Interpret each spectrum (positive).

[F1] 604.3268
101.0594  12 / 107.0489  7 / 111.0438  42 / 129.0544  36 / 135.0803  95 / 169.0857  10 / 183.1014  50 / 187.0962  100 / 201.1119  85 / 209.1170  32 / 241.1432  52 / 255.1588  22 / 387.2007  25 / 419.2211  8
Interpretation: Best ion formula, uncertain: C29H50NO12+. RT 9.6 min.
Assigned peaks: 101.0594 C5H9O2+ | 107.0489 C7H7O+ | 111.0438 C6H7O2+ | 129.0544 C6H9O3+ | 135.0803 C9H11O+ | 169.0857 C9H13O3+ | 183.1014 C10H15O3+ | 187.0962 C9H15O4+ | 201.1119 C10H17O4+ | 209.1170 C12H17O3+ | 241.1432 C13H21O4+ | 255.1588 C14H23O4+ | 387.2007 C19H31O8+

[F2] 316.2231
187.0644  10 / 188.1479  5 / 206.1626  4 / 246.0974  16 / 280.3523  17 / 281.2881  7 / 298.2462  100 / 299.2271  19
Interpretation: Best ion formula, uncertain: C18H31NNaO2+. Another ion of the same compound would help confirm this. Much of the strong signal is not assigned to this ion. RT 9.7 min.

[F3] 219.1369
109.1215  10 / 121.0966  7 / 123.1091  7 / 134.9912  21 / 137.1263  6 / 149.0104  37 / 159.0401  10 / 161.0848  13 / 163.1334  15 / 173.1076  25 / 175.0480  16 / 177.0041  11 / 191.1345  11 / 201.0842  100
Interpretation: Composition C14H19O2+; not identified further. This scan alone may not settle the call. Much of the strong signal is not assigned to this ion. RT 9.7 min.

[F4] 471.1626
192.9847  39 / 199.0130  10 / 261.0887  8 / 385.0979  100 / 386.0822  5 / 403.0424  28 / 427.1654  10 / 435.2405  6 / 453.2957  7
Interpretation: Best ion formula, uncertain: C25H27O9+. Another ion of the same compound would help confirm this. Much of the strong signal is not assigned to this ion. RT 9.8 min.

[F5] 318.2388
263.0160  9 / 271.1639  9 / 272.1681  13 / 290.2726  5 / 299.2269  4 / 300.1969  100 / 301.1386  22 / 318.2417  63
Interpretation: Composition C18H33NNaO2+; not identified further. Another ion of the same compound would help confirm this. Much of the strong signal is not assigned to this ion. RT 9.9 min.

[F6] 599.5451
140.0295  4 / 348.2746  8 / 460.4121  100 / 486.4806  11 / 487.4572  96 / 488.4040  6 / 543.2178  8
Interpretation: Composition C35H67N8+; not identified further. This scan alone may not settle the call. RT 9.9 min.

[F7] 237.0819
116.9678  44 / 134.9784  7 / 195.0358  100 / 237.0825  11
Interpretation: Reads as calcium adduct ion (CaC8H21O3S+). RT 9.9 min.

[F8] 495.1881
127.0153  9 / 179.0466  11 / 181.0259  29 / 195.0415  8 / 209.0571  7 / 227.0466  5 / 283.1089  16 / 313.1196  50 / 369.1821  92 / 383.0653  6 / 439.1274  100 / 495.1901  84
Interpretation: Precursor loses C4H8 to 439.1274. Tentative formulas, best first: C21H37O9P2+, score 0.82. Top candidate: [M+H]+ of C21H36O9P2. Under C21H37O9P2+: main product ions: 439.1274 C17H29O9P2+, 383.0653 C13H21O9P2+, 369.1821 C19H30O5P+, 313.1196 C15H22O5P+, 283.1089 C14H20O4P+, 227.0466 C10H12O4P+, 209.0571 C7H14O5P+, 195.0415 C6H12O5P+, 181.0259 C5H10O5P+, 179.0466 C6H12O4P+, 127.0153 C2H8O4P+. RT 10.0 min.

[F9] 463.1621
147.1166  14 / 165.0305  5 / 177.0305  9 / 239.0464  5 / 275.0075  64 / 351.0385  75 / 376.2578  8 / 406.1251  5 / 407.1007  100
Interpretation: Precursor loses C4H8 to 407.1007. Low-mass fragments fit 147.1166 C11H15+. Tentative formulas, best first: C20H33O8P2+, score 0.37. RT 10.0 min.

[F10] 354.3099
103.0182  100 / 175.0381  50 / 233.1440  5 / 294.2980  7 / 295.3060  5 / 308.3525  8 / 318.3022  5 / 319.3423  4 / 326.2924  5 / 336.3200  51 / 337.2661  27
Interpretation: Likely siloxane background ion. This scan alone may not settle the call. RT 10.1 min.

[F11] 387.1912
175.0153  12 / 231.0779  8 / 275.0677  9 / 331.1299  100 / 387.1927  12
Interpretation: Precursor loses C4H8 to 331.1299. Tentative formulas, best first: C19H32O6P+, score 0.56; C24H28NaO3+, score 0.09. Under C19H32O6P+: main product ions: 331.1299 C15H24O6P+, 275.0677 C11H16O6P+, 231.0779 C10H16O4P+, 175.0153 C6H8O4P+. RT 10.1 min.

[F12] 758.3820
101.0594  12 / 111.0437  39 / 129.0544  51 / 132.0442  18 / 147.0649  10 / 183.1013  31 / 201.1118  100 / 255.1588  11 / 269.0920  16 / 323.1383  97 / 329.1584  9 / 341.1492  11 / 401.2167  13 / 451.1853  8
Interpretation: Low-mass fragments fit 129.0544 C6H9O3+, 111.0437 C6H7O2+, 101.0594 C5H9O2+. Tentative formulas, best first: C39H56N3O12+, score 0.13. RT 10.2 min.

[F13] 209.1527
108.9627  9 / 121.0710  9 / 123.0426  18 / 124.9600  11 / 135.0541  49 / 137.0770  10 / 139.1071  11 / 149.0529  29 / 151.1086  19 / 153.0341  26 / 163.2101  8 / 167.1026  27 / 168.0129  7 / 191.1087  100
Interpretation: Composition C13H21O2+; not identified further. This scan alone may not settle the call. Much of the strong signal is not assigned to this ion. RT 10.3 min.

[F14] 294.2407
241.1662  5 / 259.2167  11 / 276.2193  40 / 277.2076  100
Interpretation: Composition C18H32NO2+; not identified further. This scan alone may not settle the call. Much of the strong signal is not assigned to this ion. RT 10.3 min.

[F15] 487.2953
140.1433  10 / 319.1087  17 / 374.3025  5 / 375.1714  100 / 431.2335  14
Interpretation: [M+H]+ of C29H43O4P; best candidate, uncertain: CC(C)(C)c1cc2c(c(C(C)(C)C)c1)OP(=O)(O)Oc1c(cc(C(C)(C)C)cc1C(C)(C)C)C2. RT 10.3 min.
Assigned peaks: 319.1087 C17H20O4P+ | 375.1714 C21H28O4P+ | 431.2335 C25H36O4P+
Chance of each structure for C29H43O4P [M+H]+: CC(C)(C)c1cc2c(c(C(C)(C)C)c1)OP(=O)(O)Oc1c(cc(C(C)(C)C)cc1C(C)(C)C)C2, p=0.51 | none of these, p=0.49

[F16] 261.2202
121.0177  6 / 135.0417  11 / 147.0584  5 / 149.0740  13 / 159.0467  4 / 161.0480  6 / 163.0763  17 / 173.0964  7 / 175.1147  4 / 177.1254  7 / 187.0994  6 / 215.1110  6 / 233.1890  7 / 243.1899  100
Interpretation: Composition C18H29O+; not identified further. This scan alone may not settle the call. Much of the strong signal is not assigned to this ion. RT 10.4 min.

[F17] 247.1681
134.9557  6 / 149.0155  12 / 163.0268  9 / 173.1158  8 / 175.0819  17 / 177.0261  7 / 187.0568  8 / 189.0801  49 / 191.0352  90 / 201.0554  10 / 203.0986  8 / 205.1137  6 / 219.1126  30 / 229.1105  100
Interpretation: Composition C16H23O2+; not identified further. This scan alone may not settle the call. Much of the strong signal is not assigned to this ion. RT 10.4 min.

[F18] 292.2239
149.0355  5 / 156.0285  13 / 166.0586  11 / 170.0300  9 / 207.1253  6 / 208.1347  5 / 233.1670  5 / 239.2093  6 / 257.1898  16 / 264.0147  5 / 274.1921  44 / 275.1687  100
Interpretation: Best ion formula, uncertain: C16H31NNaO2+. Another ion of the same compound would help confirm this. RT 10.5 min.

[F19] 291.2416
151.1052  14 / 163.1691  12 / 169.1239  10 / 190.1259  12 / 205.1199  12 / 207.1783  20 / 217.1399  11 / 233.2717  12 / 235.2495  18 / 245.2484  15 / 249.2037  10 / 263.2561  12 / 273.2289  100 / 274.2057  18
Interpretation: Best ion formula, uncertain: C18H31N2O+. This scan alone may not settle the call. RT 10.6 min.

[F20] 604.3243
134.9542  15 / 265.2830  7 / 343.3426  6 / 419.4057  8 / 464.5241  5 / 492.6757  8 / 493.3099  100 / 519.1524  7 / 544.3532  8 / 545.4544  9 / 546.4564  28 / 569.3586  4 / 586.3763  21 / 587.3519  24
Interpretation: [M+NH4]+ of C36H42O7, probably CC(C)(c1ccc(O)cc1)c1ccc(OCC(O)COc2ccc(C(C)(C)c3ccc(OCC(O)CO)cc3)cc2)cc1. This scan alone may not settle the call. RT 10.6 min.
Assigned peaks: 493.3099 C35H41O2+
Chance of each structure for C36H42O7 [M+NH4]+: CC(C)(c1ccc(O)cc1)c1ccc(OCC(O)COc2ccc(C(C)(C)c3ccc(OCC(O)CO)cc3)cc2)cc1, p=0.70 | none of these, p=0.30

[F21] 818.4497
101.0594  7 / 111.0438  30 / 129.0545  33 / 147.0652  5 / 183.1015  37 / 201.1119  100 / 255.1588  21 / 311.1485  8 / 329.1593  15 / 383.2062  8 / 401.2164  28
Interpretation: [M+NH4]+ of C40H64O16; best candidate, uncertain: O=C1CCCCC(=O)OCCCCOC(=O)CCCCC(=O)OCCCCOC(=O)CCCCC(=O)OCCCCOC(=O)CCCCC(=O)OCCCCO1. RT 10.6 min.
Assigned peaks: 101.0594 C5H9O2+ | 111.0438 C6H7O2+ | 129.0545 C6H9O3+ | 147.0652 C6H11O4+ | 183.1015 C10H15O3+ | 201.1119 C10H17O4+ | 255.1588 C14H23O4+ | 311.1485 C16H23O6+ | 329.1593 C16H25O7+ | 383.2062 C20H31O7+ | 401.2164 C20H33O8+
Chance of each structure for C40H64O16 [M+NH4]+: O=C1CCCCC(=O)OCCCCOC(=O)CCCCC(=O)OCCCCOC(=O)CCCCC(=O)OCCCCOC(=O)CCCCC(=O)OCCCCO1, p=0.61 | none of these, p=0.39

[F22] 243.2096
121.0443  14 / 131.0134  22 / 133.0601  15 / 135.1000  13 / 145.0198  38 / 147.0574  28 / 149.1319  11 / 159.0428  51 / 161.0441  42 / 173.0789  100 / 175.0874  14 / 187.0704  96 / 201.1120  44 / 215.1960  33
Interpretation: Composition C18H27+; not identified further. This scan alone may not settle the call. Much of the strong signal is not assigned to this ion. RT 10.7 min.

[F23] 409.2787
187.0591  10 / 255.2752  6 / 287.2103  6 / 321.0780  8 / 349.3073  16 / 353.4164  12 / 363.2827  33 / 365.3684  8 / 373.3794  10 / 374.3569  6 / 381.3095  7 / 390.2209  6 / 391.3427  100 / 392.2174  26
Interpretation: Best ion formula, uncertain: C21H37N4O4+. Another ion of the same compound would help confirm this. Much of the strong signal is not assigned to this ion. RT 10.7 min.

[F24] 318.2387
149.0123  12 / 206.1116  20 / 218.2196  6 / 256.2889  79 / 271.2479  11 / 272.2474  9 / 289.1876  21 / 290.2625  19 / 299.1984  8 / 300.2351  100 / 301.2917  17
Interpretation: Composition C18H33NNaO2+; not identified further. Another ion of the same compound would help confirm this. RT 10.8 min.

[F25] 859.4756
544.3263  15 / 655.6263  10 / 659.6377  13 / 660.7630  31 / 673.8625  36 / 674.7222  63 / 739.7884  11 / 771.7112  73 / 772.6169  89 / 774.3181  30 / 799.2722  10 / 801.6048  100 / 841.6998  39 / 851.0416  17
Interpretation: Best ion formula, uncertain: C42H71N2O16+. Another ion of the same compound would help confirm this. Much of the strong signal is not assigned to this ion. RT 10.8 min.

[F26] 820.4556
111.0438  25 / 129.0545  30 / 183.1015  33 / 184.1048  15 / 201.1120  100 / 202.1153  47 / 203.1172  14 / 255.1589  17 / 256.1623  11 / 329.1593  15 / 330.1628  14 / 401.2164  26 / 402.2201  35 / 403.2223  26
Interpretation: Best ion formula, uncertain: C40H68NO16+. The selected precursor is its M+2 isotope peak. RT 10.8 min.

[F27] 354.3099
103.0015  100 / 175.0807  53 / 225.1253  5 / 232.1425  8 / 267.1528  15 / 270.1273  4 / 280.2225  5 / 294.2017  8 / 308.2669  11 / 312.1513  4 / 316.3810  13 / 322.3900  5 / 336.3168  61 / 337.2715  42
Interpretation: Likely siloxane background ion. This scan alone may not settle the call. RT 11.1 min.

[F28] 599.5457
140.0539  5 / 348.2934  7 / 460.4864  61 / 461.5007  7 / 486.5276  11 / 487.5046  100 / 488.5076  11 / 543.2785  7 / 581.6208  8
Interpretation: Composition C35H67N8+; not identified further. This scan alone may not settle the call. RT 11.2 min.

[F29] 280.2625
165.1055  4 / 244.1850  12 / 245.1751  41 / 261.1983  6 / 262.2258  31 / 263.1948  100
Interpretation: Composition C18H34NO+; not identified further. This scan alone may not settle the call. Much of the strong signal is not assigned to this ion. RT 11.2 min.

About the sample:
Source: Homo sapiens
Acquired on: LTQ Orbitrap Velos
Study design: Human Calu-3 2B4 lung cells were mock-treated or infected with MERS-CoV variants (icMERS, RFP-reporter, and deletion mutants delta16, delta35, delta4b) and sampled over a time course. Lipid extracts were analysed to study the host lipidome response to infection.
Time: 7 hours
Method: lipidomics, positive mode
Treatment: MERS-CoV delta35 mutant infection
Material: Calu-3 2B4 cells
Dataset: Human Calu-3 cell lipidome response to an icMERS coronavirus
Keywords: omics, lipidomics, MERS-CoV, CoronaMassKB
